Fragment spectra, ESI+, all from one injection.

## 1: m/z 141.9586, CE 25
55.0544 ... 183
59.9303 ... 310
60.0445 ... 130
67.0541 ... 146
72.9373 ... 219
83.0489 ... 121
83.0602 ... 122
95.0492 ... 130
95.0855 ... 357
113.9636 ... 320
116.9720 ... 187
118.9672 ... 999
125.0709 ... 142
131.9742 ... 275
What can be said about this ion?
Reads as inorganic or metal-containing ion. Estimated probability 0.80. Retention time: 566 s.

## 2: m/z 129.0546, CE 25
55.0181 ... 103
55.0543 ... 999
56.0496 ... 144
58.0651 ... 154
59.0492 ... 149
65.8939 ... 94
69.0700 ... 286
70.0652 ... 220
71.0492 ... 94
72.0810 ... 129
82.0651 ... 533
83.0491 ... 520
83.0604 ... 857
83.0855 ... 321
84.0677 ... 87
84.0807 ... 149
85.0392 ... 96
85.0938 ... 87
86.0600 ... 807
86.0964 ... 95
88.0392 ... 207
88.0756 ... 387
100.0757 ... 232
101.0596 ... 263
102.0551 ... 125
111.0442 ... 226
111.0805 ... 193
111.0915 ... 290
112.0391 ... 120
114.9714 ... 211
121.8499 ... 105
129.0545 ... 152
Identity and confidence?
Losses from the precursor: H2O to 111.0442, CO to 101.0596, CH2O2 to 83.0491, C2H2O3 to 55.0543. By mass alone: 111.0442 C6H7O2+, 101.0596 C5H9O2+, 88.0392 C3H6NO2+, 85.0392 C3H5N2O+, 83.0604 C4H7N2+, 83.0491 C5H7O+, 71.0492 C4H7O+, 69.0700 C5H9+, 59.0492 C3H7O+, 56.0496 C3H6N+, 55.0543 C4H7+, 55.0181 C3H3O+. No confident formula. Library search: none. Retention time: 569 s.

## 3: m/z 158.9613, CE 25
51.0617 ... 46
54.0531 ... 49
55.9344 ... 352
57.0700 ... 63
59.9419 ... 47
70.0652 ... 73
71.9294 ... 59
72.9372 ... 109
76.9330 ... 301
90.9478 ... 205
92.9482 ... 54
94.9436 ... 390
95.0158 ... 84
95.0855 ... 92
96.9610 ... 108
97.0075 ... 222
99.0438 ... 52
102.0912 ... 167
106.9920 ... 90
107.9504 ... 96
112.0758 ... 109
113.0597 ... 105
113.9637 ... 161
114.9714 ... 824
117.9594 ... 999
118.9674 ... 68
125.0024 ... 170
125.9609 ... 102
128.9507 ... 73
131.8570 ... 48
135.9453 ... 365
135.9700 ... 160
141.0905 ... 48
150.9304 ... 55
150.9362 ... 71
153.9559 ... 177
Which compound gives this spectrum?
Reads as inorganic or metal-containing ion. Estimated probability 0.80. Retention time: 577 s.

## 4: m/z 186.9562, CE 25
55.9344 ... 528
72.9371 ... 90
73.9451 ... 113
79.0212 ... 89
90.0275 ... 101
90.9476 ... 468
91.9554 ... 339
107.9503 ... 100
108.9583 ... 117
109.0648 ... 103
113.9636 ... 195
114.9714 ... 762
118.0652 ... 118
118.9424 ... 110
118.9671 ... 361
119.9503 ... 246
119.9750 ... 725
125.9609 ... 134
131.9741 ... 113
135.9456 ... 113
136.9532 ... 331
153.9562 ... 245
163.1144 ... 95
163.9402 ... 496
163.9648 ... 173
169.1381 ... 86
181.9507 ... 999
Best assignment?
Reads as inorganic or metal-containing ion. Estimated probability 0.80. Retention time: 579 s.

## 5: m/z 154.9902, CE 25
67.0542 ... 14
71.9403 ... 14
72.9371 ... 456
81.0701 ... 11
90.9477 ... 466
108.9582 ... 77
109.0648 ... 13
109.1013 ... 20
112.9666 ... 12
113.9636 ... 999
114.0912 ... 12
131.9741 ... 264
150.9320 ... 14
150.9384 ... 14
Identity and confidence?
Reads as inorganic or metal-containing ion. Estimated probability 0.80. Retention time: 579 s.

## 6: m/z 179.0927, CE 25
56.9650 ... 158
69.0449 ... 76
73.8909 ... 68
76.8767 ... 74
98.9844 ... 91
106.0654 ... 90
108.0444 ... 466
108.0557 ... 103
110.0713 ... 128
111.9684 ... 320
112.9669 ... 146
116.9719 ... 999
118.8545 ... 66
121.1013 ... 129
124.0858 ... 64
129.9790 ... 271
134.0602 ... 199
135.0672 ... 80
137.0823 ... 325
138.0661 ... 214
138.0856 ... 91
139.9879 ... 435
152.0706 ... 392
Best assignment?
Ion formula C8H11N4O+; adduct and structure open. This scan alone may not settle the call. Much of the strong signal is not assigned to this ion. Retention time: 580 s.

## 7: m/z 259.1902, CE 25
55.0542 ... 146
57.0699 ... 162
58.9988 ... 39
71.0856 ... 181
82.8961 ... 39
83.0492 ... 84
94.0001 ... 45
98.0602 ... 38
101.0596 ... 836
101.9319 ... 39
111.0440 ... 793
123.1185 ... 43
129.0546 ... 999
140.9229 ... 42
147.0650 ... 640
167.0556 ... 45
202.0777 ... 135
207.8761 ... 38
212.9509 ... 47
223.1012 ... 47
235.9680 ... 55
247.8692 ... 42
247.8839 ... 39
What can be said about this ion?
[M+H]+ of C14H26O4; probably Mono(2-ethylhexyl) adipate, CCCCC(CC)COC(=O)CCCCC(=O)O or a near isomer. Likely class: Fatty Acyls. Estimated probability 0.82. Retention time: 586 s.
Possible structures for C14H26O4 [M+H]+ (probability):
Mono(2-ethylhexyl) adipate, CCCCC(CC)COC(=O)CCCCC(=O)O, p=0.20
Diisobutyl adipate, CC(C)COC(=O)CCCCC(=O)OCC(C)C, p=0.04
other, p=0.76
Peak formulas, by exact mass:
55.0542 = C4H7+
57.0699 = C4H9+
71.0856 = C5H11+
83.0492 = C5H7O+
101.0596 = C5H9O2+
111.0440 = C6H7O2+
129.0546 = C6H9O3+
147.0650 = C6H11O4+

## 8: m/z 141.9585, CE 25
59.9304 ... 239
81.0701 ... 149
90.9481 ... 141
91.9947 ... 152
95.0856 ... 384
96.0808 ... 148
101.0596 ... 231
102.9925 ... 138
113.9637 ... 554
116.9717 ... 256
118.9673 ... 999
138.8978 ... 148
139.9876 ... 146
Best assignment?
Reads as inorganic or metal-containing ion. Estimated probability 0.80. Retention time: 588 s.

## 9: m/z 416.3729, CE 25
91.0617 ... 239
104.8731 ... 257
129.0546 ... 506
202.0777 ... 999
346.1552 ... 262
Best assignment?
Tentative composition C24H50NO4+. Retention time: 597 s.

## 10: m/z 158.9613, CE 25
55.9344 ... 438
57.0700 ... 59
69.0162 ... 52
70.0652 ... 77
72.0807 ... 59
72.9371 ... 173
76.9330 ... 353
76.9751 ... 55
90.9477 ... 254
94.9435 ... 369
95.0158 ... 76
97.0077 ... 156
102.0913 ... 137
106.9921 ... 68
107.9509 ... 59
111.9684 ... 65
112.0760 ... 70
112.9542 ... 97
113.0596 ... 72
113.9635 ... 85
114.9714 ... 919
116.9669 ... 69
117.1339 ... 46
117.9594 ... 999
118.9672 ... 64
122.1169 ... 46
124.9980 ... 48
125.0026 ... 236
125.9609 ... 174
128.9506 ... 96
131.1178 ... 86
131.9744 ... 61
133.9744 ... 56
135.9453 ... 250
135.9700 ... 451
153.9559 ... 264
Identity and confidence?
Reads as inorganic or metal-containing ion. Estimated probability 0.80. Retention time: 605 s.

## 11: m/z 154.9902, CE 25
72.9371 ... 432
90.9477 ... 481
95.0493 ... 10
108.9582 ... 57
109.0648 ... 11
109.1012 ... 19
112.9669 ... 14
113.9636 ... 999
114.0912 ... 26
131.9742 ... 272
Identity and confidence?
Reads as inorganic or metal-containing ion. Estimated probability 0.80. Retention time: 613 s.

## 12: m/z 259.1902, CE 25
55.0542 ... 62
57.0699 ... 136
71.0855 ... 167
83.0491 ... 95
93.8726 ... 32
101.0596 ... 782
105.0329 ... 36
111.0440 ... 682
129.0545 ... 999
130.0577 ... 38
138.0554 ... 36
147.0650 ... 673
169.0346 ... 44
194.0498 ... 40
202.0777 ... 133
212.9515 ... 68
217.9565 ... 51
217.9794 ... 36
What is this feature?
[M+H]+ of C14H26O4; probably Mono(2-ethylhexyl) adipate, CCCCC(CC)COC(=O)CCCCC(=O)O or a near isomer. Estimated probability 0.82. Retention time: 621 s.
Possible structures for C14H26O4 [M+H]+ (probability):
Mono(2-ethylhexyl) adipate, CCCCC(CC)COC(=O)CCCCC(=O)O, p=0.20
Diisobutyl adipate, CC(C)COC(=O)CCCCC(=O)OCC(C)C, p=0.04
other, p=0.76
Peak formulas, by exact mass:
55.0542 = C4H7+
57.0699 = C4H9+
71.0855 = C5H11+
83.0491 = C5H7O+
101.0596 = C5H9O2+
111.0440 = C6H7O2+
129.0545 = C6H9O3+
147.0650 = C6H11O4+

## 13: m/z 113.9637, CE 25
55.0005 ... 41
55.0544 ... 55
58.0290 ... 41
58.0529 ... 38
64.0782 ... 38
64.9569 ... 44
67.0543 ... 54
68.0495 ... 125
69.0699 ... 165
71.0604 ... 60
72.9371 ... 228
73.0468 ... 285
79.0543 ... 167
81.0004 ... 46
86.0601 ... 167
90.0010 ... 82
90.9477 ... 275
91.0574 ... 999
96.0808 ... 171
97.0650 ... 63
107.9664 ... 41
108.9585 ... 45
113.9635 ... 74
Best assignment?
No confident formula. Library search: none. Retention time: 622 s.

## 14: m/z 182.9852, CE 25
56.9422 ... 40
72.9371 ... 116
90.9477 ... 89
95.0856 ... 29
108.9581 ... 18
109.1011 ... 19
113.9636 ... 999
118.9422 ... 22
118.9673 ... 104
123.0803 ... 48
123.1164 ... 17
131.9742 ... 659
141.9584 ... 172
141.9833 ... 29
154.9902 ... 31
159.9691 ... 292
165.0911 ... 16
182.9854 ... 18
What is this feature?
Reads as inorganic or metal-containing ion. Estimated probability 0.80. Retention time: 622 s.

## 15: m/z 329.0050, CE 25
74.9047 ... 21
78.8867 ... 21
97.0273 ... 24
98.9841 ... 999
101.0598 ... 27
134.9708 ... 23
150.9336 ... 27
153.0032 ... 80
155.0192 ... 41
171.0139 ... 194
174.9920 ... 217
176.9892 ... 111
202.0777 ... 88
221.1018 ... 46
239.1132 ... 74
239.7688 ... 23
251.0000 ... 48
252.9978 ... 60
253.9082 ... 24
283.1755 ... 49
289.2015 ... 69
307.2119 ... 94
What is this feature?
Tentative composition C9H19Cl3O4P+. The selected precursor is its M+2 isotope peak. Estimated probability 0.74. Retention time: 623 s.

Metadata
Organism or sample type: Homo sapiens
Instrument: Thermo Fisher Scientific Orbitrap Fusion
Material: breast milk
Clinical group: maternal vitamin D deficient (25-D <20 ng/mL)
Extract: methanol
This injection: vitamin d status: Low; sample source: Maternal Breast Milk MS Ionization; chromatography: Reversed phase; Phenomenex Luna C18 (100 mm x 1 mm, 3-micron, 100 angstrom Pore)
Dataset: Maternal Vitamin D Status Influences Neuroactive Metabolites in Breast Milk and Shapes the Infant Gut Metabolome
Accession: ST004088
